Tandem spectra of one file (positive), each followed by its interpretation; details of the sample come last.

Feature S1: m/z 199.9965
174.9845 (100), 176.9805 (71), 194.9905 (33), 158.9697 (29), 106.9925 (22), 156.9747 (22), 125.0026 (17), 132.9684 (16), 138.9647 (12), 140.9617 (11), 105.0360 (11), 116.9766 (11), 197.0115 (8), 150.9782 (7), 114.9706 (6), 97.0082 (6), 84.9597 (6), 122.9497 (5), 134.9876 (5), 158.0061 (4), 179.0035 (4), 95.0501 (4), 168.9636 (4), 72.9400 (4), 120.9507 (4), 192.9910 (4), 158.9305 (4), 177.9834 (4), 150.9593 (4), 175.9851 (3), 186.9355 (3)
Likely inorganic or metal-containing ion. Estimated probability 0.80. RT = 12.4 min

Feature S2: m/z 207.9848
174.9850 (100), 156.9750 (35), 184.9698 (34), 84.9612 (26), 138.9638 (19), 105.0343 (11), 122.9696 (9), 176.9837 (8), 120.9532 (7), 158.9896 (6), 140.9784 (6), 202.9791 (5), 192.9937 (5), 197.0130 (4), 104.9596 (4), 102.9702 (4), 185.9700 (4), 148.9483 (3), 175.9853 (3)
Likely inorganic or metal-containing ion. Estimated probability 0.80. RT = 12.5 min

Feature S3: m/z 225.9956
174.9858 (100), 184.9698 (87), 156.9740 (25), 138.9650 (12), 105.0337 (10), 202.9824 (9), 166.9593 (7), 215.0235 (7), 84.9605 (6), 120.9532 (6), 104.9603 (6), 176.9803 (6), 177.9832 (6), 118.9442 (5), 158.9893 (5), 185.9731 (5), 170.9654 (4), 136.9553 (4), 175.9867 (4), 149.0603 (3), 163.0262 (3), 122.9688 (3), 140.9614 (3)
Likely inorganic or metal-containing ion. Estimated probability 0.80. RT = 12.5 min

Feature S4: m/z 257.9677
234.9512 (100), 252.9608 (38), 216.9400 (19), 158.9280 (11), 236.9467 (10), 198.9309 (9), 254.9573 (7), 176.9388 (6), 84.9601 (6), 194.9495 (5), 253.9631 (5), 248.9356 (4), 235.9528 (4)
Likely inorganic or metal-containing ion. Estimated probability 0.80. RT = 12.5 min

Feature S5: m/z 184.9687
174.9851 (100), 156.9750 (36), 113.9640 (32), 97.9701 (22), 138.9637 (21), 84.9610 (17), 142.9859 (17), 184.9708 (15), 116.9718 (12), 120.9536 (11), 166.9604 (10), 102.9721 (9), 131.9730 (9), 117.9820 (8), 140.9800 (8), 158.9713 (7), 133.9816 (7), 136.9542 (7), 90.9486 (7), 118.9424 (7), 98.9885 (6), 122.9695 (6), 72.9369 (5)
Likely inorganic or metal-containing ion. Estimated probability 0.80. RT = 12.5 min

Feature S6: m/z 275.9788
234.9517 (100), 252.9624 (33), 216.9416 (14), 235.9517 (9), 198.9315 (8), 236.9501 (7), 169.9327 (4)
Likely inorganic or metal-containing ion. Estimated probability 0.80. RT = 12.5 min

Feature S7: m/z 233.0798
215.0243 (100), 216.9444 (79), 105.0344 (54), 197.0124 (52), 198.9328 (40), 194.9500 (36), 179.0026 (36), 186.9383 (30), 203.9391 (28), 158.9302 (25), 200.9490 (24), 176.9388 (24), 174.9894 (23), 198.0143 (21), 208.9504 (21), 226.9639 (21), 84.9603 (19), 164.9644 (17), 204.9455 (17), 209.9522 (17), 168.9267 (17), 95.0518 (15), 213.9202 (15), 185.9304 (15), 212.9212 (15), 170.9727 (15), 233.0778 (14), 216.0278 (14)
Composition C11H14NaO4+; not identified further. This ion alone may not settle the call. Some main peaks are unassigned, so the spectrum may be mixed. RT = 12.5 min

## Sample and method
Organism: Homo sapiens
MS platform: impact
Study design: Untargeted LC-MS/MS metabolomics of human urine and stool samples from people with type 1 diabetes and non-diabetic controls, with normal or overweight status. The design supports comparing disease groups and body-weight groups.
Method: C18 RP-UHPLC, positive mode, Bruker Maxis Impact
Material: Stool
Project: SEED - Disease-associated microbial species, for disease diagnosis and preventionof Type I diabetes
